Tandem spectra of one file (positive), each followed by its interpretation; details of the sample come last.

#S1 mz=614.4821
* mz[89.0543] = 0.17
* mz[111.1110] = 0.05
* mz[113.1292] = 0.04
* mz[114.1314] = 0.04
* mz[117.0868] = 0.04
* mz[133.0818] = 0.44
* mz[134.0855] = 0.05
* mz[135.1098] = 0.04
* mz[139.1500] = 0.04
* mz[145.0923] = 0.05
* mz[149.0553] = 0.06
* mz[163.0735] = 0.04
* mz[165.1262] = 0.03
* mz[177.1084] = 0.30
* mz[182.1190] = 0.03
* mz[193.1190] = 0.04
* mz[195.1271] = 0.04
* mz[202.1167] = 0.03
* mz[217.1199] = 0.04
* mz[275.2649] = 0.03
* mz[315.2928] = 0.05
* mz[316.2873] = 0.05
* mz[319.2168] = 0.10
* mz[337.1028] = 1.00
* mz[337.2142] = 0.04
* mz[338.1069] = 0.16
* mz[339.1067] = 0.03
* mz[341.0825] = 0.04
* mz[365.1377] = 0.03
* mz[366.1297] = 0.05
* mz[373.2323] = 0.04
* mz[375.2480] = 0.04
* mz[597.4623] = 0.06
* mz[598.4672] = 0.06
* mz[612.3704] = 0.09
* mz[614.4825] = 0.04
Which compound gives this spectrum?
Ion formula probably C31H68NO10+. RT 437 s.

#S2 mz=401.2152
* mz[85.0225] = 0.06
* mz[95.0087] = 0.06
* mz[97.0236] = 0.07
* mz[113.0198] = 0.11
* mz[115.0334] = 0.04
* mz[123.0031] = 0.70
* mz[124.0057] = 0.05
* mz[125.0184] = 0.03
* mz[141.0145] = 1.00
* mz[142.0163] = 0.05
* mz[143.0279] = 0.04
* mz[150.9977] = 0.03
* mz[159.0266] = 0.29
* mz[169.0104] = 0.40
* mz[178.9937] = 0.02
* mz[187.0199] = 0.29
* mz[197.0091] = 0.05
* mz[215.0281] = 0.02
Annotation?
C20H33O8+; most likely C20H32O8 as [M+H]+. No structure assigned. Much of the strong signal is not assigned to this ion. RT 437 s.

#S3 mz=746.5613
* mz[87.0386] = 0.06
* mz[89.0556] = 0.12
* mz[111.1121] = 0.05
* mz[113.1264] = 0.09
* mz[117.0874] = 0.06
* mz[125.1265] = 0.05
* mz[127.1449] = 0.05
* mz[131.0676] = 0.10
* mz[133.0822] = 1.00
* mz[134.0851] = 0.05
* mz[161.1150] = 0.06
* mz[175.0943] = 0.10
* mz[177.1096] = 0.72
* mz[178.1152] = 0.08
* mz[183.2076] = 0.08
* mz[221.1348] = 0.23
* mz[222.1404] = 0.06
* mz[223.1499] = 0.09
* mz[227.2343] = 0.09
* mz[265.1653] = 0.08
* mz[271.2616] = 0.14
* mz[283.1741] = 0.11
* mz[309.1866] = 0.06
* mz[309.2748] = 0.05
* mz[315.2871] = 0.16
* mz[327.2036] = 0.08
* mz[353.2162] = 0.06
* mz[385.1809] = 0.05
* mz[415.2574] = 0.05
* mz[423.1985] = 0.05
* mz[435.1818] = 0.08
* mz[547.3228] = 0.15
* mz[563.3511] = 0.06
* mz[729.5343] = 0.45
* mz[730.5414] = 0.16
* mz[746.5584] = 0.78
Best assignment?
Ion formula probably C37H80NO13+. This scan alone may not settle the call. Much of the strong signal is not assigned to this ion. RT 437 s.

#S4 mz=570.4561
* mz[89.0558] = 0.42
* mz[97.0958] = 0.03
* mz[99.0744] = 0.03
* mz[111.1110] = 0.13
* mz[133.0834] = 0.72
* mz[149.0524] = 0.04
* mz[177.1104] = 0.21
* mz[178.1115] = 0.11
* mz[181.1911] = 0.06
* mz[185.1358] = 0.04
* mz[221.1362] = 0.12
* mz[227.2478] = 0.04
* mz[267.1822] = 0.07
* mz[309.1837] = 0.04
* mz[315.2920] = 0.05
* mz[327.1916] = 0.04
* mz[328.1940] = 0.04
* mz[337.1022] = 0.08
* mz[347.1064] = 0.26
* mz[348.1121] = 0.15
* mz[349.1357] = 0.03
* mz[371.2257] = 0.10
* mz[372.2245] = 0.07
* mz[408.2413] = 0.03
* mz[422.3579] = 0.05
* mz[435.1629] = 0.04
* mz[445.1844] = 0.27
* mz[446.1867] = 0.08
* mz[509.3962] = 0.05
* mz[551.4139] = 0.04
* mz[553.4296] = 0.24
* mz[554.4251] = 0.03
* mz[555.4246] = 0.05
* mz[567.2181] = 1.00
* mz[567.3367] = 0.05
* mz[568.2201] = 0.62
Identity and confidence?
Ion formula probably C29H64NO9+. This scan alone may not settle the call. Much of the strong signal is not assigned to this ion. RT 442 s.

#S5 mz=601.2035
* mz[105.0153] = 0.01
* mz[105.0297] = 0.01
* mz[131.0810] = 0.01
* mz[133.0830] = 0.01
* mz[149.0576] = 0.02 <C7H10NaO2+>
* mz[163.0741] = 0.02 <C10H11O2+>
* mz[177.1096] = 0.01
* mz[217.0310] = 0.01 <C6H10NaO7+>
* mz[233.0742] = 0.14
* mz[234.0805] = 0.01
* mz[261.1078] = 0.02 <C13H18NaO4+>
* mz[286.2138] = 0.01
* mz[307.2216] = 0.01
* mz[319.2202] = 0.01
* mz[337.3125] = 0.01
* mz[365.1330] = 0.04
* mz[365.2681] = 0.01
* mz[366.1407] = 0.01
* mz[381.0919] = 0.08 <C19H18NaO7+>
* mz[382.0521] = 0.01
* mz[382.0958] = 0.02
* mz[409.1237] = 0.02 <C21H22NaO7+>
* mz[417.2127] = 0.01
* mz[419.2073] = 0.01
* mz[421.1271] = 0.01 <C24H21O7+>
* mz[452.2396] = 0.01
* mz[479.1711] = 0.02 <C27H27O8+>
* mz[481.2779] = 0.01
* mz[534.7032] = 0.01
* mz[601.2023] = 1.00 <precursor>
Identity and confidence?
Ion formula probably C32H34NaO10+. This scan alone may not settle the call. Confidence 0.81. RT 443 s.

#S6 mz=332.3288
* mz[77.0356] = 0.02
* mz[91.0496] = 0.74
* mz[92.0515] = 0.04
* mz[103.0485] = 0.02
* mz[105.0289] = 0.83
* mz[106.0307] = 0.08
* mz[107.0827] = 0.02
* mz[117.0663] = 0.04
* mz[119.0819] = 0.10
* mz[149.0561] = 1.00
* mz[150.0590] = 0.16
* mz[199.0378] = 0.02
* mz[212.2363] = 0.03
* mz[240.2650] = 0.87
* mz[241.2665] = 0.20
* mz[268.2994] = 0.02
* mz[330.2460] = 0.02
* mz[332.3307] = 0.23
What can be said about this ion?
Ion formula probably C23H42N+. This scan alone may not settle the call. Much of the strong signal is not assigned to this ion. RT 446 s.

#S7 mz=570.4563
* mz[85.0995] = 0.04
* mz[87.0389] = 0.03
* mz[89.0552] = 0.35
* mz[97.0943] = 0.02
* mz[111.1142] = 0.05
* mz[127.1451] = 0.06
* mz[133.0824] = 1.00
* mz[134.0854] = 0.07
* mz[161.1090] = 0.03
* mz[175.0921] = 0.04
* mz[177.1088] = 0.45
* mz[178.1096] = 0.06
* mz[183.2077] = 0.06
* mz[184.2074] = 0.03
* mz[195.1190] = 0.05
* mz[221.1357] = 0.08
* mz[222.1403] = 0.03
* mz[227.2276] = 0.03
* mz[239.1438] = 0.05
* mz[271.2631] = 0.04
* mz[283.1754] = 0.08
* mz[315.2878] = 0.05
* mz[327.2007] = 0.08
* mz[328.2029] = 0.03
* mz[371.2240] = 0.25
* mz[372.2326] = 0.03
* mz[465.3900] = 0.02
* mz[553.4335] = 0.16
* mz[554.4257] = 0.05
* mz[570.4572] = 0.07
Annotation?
Ion formula probably C29H64NO9+. This scan alone may not settle the call. Much of the strong signal is not assigned to this ion. RT 450 s.

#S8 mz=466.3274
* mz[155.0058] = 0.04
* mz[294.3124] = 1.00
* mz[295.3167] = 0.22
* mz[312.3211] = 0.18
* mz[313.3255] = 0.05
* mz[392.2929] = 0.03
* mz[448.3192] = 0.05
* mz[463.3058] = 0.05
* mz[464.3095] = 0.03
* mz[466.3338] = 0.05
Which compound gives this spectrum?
Ion formula probably C23H49NO6P+. The call may need more than this one scan. RT 450 s.

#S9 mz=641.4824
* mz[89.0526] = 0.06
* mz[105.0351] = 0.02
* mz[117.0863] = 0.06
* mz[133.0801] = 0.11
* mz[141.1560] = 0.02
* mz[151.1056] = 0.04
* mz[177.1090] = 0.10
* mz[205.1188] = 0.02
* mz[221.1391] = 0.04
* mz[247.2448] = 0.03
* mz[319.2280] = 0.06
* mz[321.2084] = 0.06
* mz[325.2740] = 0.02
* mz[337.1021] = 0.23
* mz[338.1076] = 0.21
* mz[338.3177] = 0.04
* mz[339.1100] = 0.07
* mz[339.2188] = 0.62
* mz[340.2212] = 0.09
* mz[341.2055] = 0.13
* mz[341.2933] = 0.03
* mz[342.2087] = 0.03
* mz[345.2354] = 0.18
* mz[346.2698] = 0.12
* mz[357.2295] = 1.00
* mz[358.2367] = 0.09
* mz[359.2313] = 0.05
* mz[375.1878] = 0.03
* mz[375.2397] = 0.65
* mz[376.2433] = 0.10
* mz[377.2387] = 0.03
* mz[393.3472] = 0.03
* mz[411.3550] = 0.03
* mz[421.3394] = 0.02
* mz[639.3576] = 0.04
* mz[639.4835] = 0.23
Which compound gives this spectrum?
Ion formula probably C33H69O11+. This scan alone may not settle the call. Much of the strong signal is not assigned to this ion. RT 453 s.

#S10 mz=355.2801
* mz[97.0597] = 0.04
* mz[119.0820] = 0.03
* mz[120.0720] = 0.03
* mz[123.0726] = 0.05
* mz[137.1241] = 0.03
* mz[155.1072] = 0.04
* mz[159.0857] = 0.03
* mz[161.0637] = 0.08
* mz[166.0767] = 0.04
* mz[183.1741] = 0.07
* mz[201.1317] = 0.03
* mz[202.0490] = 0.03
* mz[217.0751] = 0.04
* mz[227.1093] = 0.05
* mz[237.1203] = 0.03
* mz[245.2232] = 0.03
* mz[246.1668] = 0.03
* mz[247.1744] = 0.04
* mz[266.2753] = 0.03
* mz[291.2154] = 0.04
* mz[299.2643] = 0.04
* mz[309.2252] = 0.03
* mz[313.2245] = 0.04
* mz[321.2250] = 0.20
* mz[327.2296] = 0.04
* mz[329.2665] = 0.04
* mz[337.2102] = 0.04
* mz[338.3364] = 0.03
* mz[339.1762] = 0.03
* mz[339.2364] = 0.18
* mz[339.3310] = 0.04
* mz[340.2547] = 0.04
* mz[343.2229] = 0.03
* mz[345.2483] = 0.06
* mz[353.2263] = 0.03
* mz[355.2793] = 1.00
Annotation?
Ion formula probably C19H40NaO4+. This ion alone may not settle the call. RT 463 s.

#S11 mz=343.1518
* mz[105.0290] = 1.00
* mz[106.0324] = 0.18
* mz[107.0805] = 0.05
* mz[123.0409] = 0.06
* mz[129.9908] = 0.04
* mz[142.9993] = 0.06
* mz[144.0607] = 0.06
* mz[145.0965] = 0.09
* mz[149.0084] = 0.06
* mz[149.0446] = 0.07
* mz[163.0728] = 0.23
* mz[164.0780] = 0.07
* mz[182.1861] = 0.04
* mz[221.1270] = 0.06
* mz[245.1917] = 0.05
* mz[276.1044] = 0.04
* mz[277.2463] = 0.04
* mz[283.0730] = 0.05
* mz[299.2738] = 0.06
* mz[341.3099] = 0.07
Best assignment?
Composition C20H23O5+; not identified further. Much of the strong signal is not assigned to this ion. RT 470 s.

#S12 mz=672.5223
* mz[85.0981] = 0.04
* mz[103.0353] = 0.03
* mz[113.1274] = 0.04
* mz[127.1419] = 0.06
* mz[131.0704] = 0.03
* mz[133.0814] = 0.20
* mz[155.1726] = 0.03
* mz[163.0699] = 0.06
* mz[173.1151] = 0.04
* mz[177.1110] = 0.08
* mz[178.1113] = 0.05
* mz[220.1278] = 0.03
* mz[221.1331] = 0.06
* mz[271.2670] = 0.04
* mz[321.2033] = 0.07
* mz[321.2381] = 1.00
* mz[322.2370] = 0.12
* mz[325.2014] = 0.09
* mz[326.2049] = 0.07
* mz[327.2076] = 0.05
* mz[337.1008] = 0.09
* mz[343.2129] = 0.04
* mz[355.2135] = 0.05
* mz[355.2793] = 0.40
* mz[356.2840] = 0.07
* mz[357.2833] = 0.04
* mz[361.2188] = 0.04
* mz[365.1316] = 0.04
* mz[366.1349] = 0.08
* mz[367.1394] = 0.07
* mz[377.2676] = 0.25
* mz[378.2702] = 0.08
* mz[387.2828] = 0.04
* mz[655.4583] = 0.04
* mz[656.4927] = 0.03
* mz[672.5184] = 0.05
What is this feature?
Ion formula probably C34H74NO11+. This scan alone may not settle the call. Much of the strong signal is not assigned to this ion. RT 471 s.

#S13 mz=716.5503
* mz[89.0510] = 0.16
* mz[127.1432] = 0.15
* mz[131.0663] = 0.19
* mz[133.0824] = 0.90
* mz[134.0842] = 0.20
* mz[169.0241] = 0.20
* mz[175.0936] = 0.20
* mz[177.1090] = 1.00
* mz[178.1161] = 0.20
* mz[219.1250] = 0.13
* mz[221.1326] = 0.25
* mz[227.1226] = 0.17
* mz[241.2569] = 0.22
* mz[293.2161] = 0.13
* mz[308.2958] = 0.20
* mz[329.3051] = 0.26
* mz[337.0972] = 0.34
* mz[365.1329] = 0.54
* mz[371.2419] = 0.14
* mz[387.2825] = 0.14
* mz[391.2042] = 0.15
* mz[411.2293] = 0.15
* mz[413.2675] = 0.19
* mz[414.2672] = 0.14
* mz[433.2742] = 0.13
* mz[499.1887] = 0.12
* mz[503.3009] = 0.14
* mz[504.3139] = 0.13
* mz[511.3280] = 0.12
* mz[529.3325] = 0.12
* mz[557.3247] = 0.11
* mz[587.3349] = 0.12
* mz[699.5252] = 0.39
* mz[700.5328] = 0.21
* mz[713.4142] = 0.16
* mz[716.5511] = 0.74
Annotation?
Ion formula probably C36H78NO12+. This scan alone may not settle the call. Much of the strong signal is not assigned to this ion. RT 472 s.

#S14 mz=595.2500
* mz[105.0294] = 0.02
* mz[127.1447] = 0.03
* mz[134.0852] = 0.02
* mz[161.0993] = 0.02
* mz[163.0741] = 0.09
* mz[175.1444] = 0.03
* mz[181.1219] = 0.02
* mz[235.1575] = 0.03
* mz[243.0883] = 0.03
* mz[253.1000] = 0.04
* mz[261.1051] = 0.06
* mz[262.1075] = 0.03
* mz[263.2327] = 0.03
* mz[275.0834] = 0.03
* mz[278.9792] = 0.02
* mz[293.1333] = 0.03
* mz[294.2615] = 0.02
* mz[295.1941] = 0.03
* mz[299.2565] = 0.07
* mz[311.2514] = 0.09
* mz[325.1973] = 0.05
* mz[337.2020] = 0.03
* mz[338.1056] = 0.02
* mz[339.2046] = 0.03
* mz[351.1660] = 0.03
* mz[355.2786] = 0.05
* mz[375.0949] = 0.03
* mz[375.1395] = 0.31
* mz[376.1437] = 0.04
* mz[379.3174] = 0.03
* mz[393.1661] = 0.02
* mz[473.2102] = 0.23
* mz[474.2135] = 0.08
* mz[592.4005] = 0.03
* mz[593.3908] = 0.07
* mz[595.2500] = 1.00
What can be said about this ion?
Ion formula probably C31H40NaO10+. This scan alone may not settle the call. RT 472 s.

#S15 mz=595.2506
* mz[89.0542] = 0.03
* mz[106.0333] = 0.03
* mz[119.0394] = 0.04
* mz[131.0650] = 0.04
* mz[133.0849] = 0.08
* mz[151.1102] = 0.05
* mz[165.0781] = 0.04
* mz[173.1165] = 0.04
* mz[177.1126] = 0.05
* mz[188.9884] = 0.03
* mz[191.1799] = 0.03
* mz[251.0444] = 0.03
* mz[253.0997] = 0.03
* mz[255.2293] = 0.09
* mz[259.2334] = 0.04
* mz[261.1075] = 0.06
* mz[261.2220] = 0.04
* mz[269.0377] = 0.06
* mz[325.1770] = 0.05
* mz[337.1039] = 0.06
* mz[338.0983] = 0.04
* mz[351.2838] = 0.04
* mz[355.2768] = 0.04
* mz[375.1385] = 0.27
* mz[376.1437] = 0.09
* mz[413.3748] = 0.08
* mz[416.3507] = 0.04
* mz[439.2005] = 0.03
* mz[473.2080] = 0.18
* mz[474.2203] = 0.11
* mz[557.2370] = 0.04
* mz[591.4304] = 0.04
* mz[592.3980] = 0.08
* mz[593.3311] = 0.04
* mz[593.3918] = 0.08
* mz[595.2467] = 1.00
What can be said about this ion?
Ion formula probably C31H40NaO10+. This scan alone may not settle the call. RT 474 s.

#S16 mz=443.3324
* mz[105.0303] = 0.01
* mz[107.0826] = 0.01
* mz[121.0961] = 0.01
* mz[125.0571] = 0.02 <C5H10NaO2+>
* mz[161.0581] = 0.01
* mz[179.0675] = 0.13
* mz[180.0681] = 0.01
* mz[197.0743] = 0.01
* mz[207.0623] = 0.08
* mz[225.0716] = 0.02
* mz[281.1348] = 0.01
* mz[441.3198] = 0.01
* mz[443.3321] = 1.00 <precursor>
What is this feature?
C23H48NaO6+; most likely C23H48O6 as [M+Na]+. No structure assigned. Class: Organooxygen compounds. This ion alone may not settle the call. Confidence 0.77. RT 476 s.

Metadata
Source: Homo sapiens
Acquired on: maXis
Study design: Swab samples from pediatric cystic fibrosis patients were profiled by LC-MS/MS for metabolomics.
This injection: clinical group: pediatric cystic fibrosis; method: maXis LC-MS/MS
Data set: Pediatric CF samples
Keywords: Cystic fibrosis, pediatric
